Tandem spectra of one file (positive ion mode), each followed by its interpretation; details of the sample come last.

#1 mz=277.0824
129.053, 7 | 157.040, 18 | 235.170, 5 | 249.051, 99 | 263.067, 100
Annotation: Candidate ion formulas, none certain: C13H13N2O5+, score 0.21. Observed at 141 s.

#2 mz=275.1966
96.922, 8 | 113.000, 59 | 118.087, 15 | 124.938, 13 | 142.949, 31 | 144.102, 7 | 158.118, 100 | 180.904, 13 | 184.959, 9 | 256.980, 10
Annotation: Main product ions: 158.118 C8H16NO2+, 144.102 C7H14NO2+, 118.087 C5H12NO2+. C13H27N2O4+; most likely C13H26N2O4 as [M+H]+. No structure assigned. Observed at 22 s.

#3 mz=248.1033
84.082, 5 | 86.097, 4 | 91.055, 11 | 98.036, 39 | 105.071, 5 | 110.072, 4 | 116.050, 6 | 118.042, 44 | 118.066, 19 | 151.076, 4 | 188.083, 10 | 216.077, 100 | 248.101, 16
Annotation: Mass differences fit CH4O to 216.077, C2H4O2 to 188.083. Fragments: 216.077 C11H10N3O2+, 188.083 C10H10N3O+, 118.066 C8H8N+, 116.050 C8H6N+, 98.036 C3H4N3O+, 91.055 C7H7+. Ion formula probably C12H14N3O3+. Observed at 125 s.

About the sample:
Source: Mus musculus
Acquired on: Q Exactive Plus
Extract: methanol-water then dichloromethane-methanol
Treatment: uninfected control
Material: lung tissue
Health: healthy
Latitude and longitude as deposited: 35.19 N, 97.44 W
Method: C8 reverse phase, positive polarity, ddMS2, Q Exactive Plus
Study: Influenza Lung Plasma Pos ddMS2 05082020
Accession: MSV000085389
